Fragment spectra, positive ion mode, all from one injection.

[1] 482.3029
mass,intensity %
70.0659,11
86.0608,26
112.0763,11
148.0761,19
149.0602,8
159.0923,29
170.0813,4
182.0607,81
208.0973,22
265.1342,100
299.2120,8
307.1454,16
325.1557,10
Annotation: Low-mass fragments fit 159.0923 C10H11N2+, 112.0763 C6H10NO+, 86.0608 C4H8NO+. Ranked ion formulas (unconfirmed): C28H40N3O4+ (score 0.48, explains 95%). RT = 13.8 min

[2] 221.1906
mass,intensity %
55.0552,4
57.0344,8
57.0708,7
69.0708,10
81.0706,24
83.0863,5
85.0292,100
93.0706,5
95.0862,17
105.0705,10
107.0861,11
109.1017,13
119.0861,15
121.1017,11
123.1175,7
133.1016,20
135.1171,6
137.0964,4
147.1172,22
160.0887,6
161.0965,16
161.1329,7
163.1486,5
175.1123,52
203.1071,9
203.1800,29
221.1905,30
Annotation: Likely formula C15H24O ([M+H]+, ion C15H25O+). (p = 0.81). RT = 13.8 min.
Annotated peaks: 55.0552: C4H7+ (loss of C11H18O); 57.0344: C3H5O+ (loss of C12H20); 57.0708: C4H9+ (loss of C11H16O); 69.0708: C5H9+ (loss of C10H16O); 81.0706: C6H9+ (loss of C9H16O); 83.0863: C6H11+ (loss of C9H14O); 93.0706: C7H9+ (loss of C8H16O); 95.0862: C7H11+ (loss of C8H14O); 105.0705: C8H9+ (loss of C7H16O); 107.0861: C8H11+ (loss of C7H14O); 109.1017: C8H13+ (loss of C7H12O); 119.0861: C9H11+ (loss of C6H14O); 121.1017: C9H13+ (loss of C6H12O); 123.1175: C9H15+ (loss of C6H10O); 133.1016: C10H13+ (loss of C5H12O); 135.1171: C10H15+ (loss of C5H10O); 137.0964: C9H13O+ (loss of C6H12); 147.1172: C11H15+ (loss of C4H10O); 161.1329: C12H17+ (loss of C3H8O); 163.1486: C12H19+ (loss of C3H6O); 203.1800: C15H23+ (loss of H2O); 221.1905: C15H25O+ (precursor)

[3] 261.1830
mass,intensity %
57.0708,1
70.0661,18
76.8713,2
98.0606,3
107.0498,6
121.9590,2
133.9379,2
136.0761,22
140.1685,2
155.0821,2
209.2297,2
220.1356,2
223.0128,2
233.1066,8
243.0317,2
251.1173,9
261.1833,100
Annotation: Low-mass fragments fit 98.0606 C5H8NO+. RT = 13.8 min

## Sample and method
Species: Bacillus simplex
Mass spectrometer: Q Exactive
Preparation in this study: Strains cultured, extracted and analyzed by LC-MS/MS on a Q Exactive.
This injection: strain: TAGEM15-70-B13
Dataset: Tiny Earth JGI strains Batch 1
Tags: Tiny Earth, JGI, Antibiotic Discovery
